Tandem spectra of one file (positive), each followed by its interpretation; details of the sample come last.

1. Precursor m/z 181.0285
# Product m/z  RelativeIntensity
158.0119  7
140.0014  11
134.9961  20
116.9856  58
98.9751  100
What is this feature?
Probably not a sample metabolite as such: calcium adduct ion, CaC6H9N2O2+. Estimated probability 0.89. Retention time: 181 s.

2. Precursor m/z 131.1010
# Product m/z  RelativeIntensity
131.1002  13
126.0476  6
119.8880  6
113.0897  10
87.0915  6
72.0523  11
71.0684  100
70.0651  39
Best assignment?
Unassigned. Retention time: 181 s.

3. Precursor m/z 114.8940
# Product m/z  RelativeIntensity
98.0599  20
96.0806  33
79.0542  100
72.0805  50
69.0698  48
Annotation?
Unassigned. Retention time: 182 s.

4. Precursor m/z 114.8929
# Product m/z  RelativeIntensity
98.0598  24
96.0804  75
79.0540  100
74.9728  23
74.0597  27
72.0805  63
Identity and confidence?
Not annotated. Retention time: 183 s.

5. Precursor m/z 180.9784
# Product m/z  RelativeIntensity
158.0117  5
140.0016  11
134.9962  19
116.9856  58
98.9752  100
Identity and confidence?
Likely inorganic or metal-containing ion. Estimated probability 0.80. Retention time: 185 s.

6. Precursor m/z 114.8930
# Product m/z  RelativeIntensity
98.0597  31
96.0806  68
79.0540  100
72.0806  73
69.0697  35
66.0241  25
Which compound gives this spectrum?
No confident match or formula. Retention time: 188 s.

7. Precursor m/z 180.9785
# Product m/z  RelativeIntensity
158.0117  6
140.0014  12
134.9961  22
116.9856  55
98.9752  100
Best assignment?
Likely inorganic or metal-containing ion. Estimated probability 0.80. Retention time: 190 s.

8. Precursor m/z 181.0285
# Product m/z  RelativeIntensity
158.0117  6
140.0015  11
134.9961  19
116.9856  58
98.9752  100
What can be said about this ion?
Probably not a sample metabolite as such: calcium adduct ion, CaC6H9N2O2+. Estimated probability 0.89. Retention time: 191 s.

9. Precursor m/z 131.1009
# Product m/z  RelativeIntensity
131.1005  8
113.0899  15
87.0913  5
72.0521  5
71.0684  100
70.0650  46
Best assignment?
Composition C5H12N3O+; not identified further. The selected precursor is its M+1 isotope peak. Retention time: 192 s.

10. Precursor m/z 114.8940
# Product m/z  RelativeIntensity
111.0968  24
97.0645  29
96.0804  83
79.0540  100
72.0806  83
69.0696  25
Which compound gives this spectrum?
No confident match or formula. Retention time: 195 s.

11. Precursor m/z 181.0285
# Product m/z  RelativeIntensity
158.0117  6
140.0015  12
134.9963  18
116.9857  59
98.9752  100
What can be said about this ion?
Probably not a sample metabolite as such: calcium adduct ion, CaC6H9N2O2+. Estimated probability 0.89. Retention time: 196 s.

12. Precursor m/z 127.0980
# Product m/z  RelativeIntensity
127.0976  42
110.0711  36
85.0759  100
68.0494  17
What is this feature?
C5H11N4+; most likely C5H10N4 as [M+H]+. No structure assigned. Class: Organonitrogen compounds. Estimated probability 0.87. Retention time: 197 s.
Annotated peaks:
68.0494 C4H6N+ (CH5N3 lost)
85.0759 C4H9N2+ (CH2N2 lost)
110.0711 C5H8N3+ (NH3 lost)
127.0976 C5H11N4+ (precursor)
Candidates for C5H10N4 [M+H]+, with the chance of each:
2-(3-cyanopropyl)guanidine, N#CCCCN=C(N)N 0.49
5,6-dihydro-1H-pyridazine-2-carboximidamide, N=C(N)N1C=CCCN1 0.04
not listed 0.47

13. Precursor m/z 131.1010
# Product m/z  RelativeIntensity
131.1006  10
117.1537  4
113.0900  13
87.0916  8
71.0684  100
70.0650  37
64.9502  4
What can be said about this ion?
Precursor loses H2O to 113.0900. Retention time: 197 s.

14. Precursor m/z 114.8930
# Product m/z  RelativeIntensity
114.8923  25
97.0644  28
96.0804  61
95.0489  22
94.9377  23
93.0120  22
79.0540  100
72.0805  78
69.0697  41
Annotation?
No confident match or formula. Retention time: 198 s.

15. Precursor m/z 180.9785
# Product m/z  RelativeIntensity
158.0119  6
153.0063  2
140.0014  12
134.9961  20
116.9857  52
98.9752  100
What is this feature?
Likely inorganic or metal-containing ion. Estimated probability 0.80. Retention time: 199 s.

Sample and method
Acquired on: Thermo Fusion
Run type: standard
Material: metabolite standards
Method: positive ion mode
Data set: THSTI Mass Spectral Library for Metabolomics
